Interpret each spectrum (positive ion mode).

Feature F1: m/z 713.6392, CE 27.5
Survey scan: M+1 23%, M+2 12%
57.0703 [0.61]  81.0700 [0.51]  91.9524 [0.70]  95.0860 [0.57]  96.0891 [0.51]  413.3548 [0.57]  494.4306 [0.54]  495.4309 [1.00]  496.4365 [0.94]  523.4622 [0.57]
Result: Low-mass fragments fit 95.0860 C7H11+, 81.0700 C6H9+, 57.0703 C4H9+. RT = 17.8 min

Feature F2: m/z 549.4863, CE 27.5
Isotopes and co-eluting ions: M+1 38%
57.0703 [0.60][C4H9+]  69.0701 [0.49][C5H9+]  71.0858 [0.61][C5H11+]  81.0701 [0.72][C6H9+]  83.0857 [0.63][C6H11+]  91.9505 [0.93]  95.0858 [1.00][C7H11+]  97.1014 [0.49][C7H13+]  109.1017 [0.71][C8H13+]  549.4843 [0.72][C35H65O4+ (precursor)]
Result: Best ion formula, uncertain: C35H65O4+. This spectrum alone may not be enough to confirm it. (p = 0.61). RT = 17.8 min

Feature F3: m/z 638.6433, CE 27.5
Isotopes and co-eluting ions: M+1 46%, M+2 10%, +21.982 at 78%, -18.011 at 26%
60.0448 [0.16][C2H6NO+]  81.0703 [0.06][C6H9+]  91.9526 [0.06]  95.0857 [0.09][C7H11+]  266.2847 [0.29][C18H36N+]  284.2954 [0.52][C18H38NO+]  302.3069 [0.14][C18H40NO2+]  354.3743 [0.27][C23H48NO+]  602.6260 [0.07][C41H80NO+ (2 H2O lost)]  620.6367 [1.00][C41H82NO2+ (H2O lost)]
Result: Likely the lipid Cer 41:0;O2 (C41H83NO3, [M+H]+). (p = 0.80). RT = 17.8 min

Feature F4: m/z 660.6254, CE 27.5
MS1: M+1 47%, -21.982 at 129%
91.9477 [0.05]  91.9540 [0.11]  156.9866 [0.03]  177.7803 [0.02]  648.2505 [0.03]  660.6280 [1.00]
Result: The ion is C41H83NNaO3+. Another ion of the same compound would help confirm this. RT = 17.8 min

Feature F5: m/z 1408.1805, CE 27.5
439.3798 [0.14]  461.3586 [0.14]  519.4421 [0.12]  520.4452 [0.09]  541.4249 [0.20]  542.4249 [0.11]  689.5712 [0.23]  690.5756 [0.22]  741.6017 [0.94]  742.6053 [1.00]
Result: Best ion formula, uncertain: C86H160NaO12+. Another ion of the same compound would help confirm this. Some main peaks are unassigned, so the spectrum may be mixed. RT = 17.8 min

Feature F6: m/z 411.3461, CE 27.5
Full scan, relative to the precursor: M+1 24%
57.0704 [1.00][C4H9+]  71.0858 [0.85][C5H11+]  81.0701 [0.38][C6H9+]  85.1015 [0.53][C6H13+]  95.0858 [0.75][C7H11+]  109.1016 [0.40][C8H13+]  127.1120 [0.33][C8H15O+]  155.1434 [0.43][C10H19O+]  183.1752 [0.27][C12H23O+]  411.3481 [0.57][C25H47O4+ (precursor)]
Result: Best ion formula, uncertain: C25H47O4+. RT = 17.8 min

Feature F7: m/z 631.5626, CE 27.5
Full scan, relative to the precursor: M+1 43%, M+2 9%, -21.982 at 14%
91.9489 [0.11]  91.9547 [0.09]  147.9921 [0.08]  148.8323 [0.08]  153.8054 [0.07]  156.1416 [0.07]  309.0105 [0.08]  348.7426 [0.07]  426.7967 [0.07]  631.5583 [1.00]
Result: Likely inorganic or metal-containing ion. (p = 0.65). RT = 17.8 min

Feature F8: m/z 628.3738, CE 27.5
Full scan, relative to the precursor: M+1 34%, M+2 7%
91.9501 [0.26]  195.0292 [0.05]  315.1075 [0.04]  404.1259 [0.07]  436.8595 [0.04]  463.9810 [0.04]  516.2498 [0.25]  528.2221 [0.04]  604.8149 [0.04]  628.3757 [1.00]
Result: The ion is C38H50N3O5+. RT = 17.8 min

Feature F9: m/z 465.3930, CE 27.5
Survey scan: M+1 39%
57.0704 [1.00][C4H9+]  67.0546 [0.28][C5H7+]  69.0703 [0.31][C5H9+]  83.0857 [0.33][C6H11+]  91.9492 [0.67]  95.0858 [0.65][C7H11+]  109.1018 [0.32][C8H13+]  121.1012 [0.26][C9H13+]  127.1120 [0.60][C8H15O+]  465.3946 [0.42][C29H53O4+ (precursor)]
Result: Likely formula C29H54O5 ([M+H-H2O]+, ion C29H53O4+). Class: Glycerolipids. A better scan would help confirm this. (p = 0.89). RT = 17.8 min

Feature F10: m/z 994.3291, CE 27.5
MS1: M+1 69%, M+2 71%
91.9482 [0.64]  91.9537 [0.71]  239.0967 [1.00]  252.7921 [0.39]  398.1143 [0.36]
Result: Likely siloxane background ion. A better scan would help confirm this. (p = 0.93). RT = 17.8 min

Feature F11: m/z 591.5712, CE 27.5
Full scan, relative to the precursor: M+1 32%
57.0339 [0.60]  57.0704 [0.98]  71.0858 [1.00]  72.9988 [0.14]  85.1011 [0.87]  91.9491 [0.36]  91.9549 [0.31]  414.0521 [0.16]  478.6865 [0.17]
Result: Formula candidates: C39H75O3+, score 0.70. Under C39H75O3+: main product ions: 85.1011 C6H13+, 71.0858 C5H11+, 57.0704 C4H9+, 57.0339 C3H5O+. RT = 17.8 min

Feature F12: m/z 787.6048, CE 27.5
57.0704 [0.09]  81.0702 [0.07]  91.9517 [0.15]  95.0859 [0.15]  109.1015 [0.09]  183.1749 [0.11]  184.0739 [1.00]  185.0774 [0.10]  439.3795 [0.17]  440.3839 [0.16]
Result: Tentatively the lipid PS O-38:1 (C44H86NO9P, [M+H-H2O]+). What was isolated is the M+1 isotope of that ion. (p = 0.52) The spectrum may be mixed. RT = 17.9 min

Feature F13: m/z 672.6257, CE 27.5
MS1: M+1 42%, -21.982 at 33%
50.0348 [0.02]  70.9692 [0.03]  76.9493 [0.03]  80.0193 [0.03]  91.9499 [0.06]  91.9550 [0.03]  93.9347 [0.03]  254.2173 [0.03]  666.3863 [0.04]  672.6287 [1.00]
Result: Best ion formula, uncertain: C42H83NNaO3+. Another ion of the same compound would help confirm this. RT = 17.9 min

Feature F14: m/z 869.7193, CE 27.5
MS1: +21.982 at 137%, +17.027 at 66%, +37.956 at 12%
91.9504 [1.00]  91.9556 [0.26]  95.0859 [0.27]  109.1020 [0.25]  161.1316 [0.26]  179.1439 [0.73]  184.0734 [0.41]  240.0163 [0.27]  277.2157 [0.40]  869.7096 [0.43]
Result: Low-mass fragments fit 109.1020 C8H13+, 95.0859 C7H11+. RT = 17.9 min

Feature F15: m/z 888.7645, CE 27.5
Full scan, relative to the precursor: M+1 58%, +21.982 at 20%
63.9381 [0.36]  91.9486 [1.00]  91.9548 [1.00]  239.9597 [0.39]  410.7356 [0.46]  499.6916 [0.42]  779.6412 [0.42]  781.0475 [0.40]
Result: Best ion formula, uncertain: C55H102NO7+. Another ion of the same compound would help confirm this. Some main peaks are unassigned, so the spectrum may be mixed. RT = 17.9 min

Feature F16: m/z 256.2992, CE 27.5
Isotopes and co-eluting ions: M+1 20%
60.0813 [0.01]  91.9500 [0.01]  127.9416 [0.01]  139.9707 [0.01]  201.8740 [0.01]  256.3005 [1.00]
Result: The ion is C17H38N+. RT = 17.9 min

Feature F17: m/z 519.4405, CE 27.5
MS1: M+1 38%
57.0704 [0.56][C4H9+]  67.0545 [0.49][C5H7+]  71.0858 [0.31][C5H11+]  81.0702 [0.75][C6H9+]  83.0859 [0.29][C6H11+]  85.1014 [0.36][C6H13+]  95.0859 [1.00][C7H11+]  109.1016 [0.88][C8H13+]  183.1747 [0.35][C12H23O+]  519.4423 [0.51][C33H59O4+ (precursor)]
Result: Best ion formula, uncertain: C33H59O4+. RT = 17.9 min

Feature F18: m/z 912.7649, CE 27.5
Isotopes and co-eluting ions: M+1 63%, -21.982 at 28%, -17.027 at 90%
67.0546 [0.37][C5H7+]  81.0701 [0.84][C6H9+]  91.9519 [0.37]  95.0859 [1.00][C7H11+]  99.0808 [0.33][C6H11O+]  109.1016 [0.35][C8H13+]  121.1017 [0.33][C9H13+]  135.1172 [0.35][C10H15+]  599.5018 [0.53][C39H67O4+]  615.5008 [0.44][C39H67O5+]
Result: Best ion formula, uncertain: C57H102NO7+. RT = 17.9 min

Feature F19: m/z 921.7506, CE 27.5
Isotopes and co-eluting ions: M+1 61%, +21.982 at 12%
81.0696 [0.05][C6H9+]  91.9512 [0.22]  113.9252 [0.05]  138.9200 [0.05]  196.0707 [0.06]  321.2421 [0.07]  639.4959 [0.07]  641.5096 [0.28][C39H70NaO5+]  768.0451 [0.06]  921.7535 [1.00][C57H102NaO7+ (precursor)]
Result: Best ion formula, uncertain: C57H102NaO7+. RT = 17.9 min

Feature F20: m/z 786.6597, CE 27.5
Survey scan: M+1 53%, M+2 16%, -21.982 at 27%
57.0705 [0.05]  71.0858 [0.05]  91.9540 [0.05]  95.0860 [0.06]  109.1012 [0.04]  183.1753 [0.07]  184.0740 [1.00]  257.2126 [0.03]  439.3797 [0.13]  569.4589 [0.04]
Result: Low-mass fragments fit 95.0860 C7H11+, 71.0858 C5H11+, 57.0705 C4H9+. RT = 17.9 min

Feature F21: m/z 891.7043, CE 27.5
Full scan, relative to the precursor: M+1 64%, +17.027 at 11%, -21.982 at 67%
74.9510 [0.07]  91.9512 [0.39]  257.0717 [0.09]  317.2092 [0.52][C18H30NaO3+]  447.8238 [0.12]  611.4641 [0.25]  635.4636 [0.25][C39H64NaO5+]  891.7087 [1.00][C55H96NaO7+ (precursor)]
Result: Best ion formula, uncertain: C55H96NaO7+. RT = 18.0 min

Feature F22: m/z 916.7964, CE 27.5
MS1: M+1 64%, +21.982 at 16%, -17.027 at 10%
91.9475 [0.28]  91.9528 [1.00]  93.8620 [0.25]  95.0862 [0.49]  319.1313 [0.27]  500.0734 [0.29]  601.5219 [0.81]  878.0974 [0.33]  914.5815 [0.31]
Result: Best ion formula, uncertain: C57H106NO7+. Another ion of the same compound would help confirm this. Some main peaks are unassigned, so the spectrum may be mixed. RT = 18.0 min

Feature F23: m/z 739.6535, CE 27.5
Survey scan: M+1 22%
71.0863 [0.31][C5H11+]  81.0702 [0.36][C6H9+]  91.9529 [1.00]  95.0864 [0.43][C7H11+]  360.6652 [0.33]  440.3806 [0.32]  441.3853 [0.45]  499.1572 [0.32]  521.4483 [0.61]  522.4565 [0.56][C32H60NO4+]
Result: Best ion formula, uncertain: C44H87N2O6+. Another ion of the same compound would help confirm this. (p = 0.86). RT = 18.0 min

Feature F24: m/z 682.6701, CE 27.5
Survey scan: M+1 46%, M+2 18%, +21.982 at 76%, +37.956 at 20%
60.0450 [1.00][C2H6NO+]  66.9017 [0.14]  91.9523 [0.56]  133.8206 [0.16]  264.2692 [0.31][C18H34N+]  282.2799 [0.32][C18H36NO+]  300.2906 [0.50][C18H38NO2+]  382.3995 [0.20]  652.2862 [0.17]  664.6639 [0.60][C43H86NO3+ (H2O lost)]
Result: Tentatively the lipid Cer 43:0;O3 (C43H87NO4, [M+H]+). (p = 0.67). RT = 18.0 min

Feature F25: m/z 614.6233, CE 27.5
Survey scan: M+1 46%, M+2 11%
91.9511 [0.02]  264.2693 [1.00][C18H34N+]
Result: Likely formula C42H83NO3 ([M+H-2H2O]+, ion C42H80NO+). (p = 0.83). RT = 18.0 min

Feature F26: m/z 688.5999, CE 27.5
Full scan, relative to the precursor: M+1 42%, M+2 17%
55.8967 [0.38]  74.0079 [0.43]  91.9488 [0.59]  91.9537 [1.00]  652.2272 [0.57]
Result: Likely inorganic or metal-containing ion. (p = 0.65). RT = 18.0 min

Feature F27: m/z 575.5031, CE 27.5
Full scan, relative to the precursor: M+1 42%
57.0703 [0.50][C4H9+]  71.0858 [0.25][C5H11+]  81.0703 [0.54][C6H9+]  85.1013 [0.26][C6H13+]  91.9520 [0.77]  95.0859 [1.00][C7H11+]  97.1015 [0.25][C7H13+]  109.1016 [0.48][C8H13+]  135.1773 [0.25]  575.5077 [0.75][C37H67O4+ (precursor)]
Result: Best ion formula, uncertain: C37H67O4+. This spectrum alone may not be enough to confirm it. (p = 0.62). RT = 18.0 min

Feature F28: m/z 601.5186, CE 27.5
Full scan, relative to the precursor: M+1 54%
67.0546 [0.53][C5H7+]  81.0702 [1.00][C6H9+]  83.0857 [0.29][C6H11+]  91.9489 [0.37]  91.9538 [0.41]  95.0860 [0.64][C7H11+]  109.1018 [0.55][C8H13+]  121.1014 [0.30][C9H13+]  135.1171 [0.36][C10H15+]  601.5203 [0.36][C39H69O4+ (precursor)]
Result: Best ion formula, uncertain: C39H69O4+. RT = 18.0 min

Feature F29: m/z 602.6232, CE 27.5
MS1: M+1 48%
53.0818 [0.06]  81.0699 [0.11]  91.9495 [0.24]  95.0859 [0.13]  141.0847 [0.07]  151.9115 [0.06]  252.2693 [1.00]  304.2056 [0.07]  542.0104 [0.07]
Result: Low-mass fragments fit 95.0859 C7H11+, 81.0699 C6H9+. Formula candidates: C41H80NO+, score 0.49. RT = 18.0 min

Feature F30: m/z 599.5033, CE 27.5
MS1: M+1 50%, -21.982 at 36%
67.0546 [0.50][C5H7+]  69.0704 [0.33][C5H9+]  81.0702 [1.00][C6H9+]  91.9534 [0.35]  95.0859 [0.58][C7H11+]  109.1014 [0.41][C8H13+]  259.1966 [0.31]  263.2370 [0.35][C18H31O+]  533.6091 [0.40]  599.5103 [0.51][C39H67O4+ (precursor)]
Result: Best ion formula, uncertain: C39H67O4+. RT = 18.0 min

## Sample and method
Mass spectrometer: Thermo Q Exactive Orbitrap
Run type: pooled QC
Sample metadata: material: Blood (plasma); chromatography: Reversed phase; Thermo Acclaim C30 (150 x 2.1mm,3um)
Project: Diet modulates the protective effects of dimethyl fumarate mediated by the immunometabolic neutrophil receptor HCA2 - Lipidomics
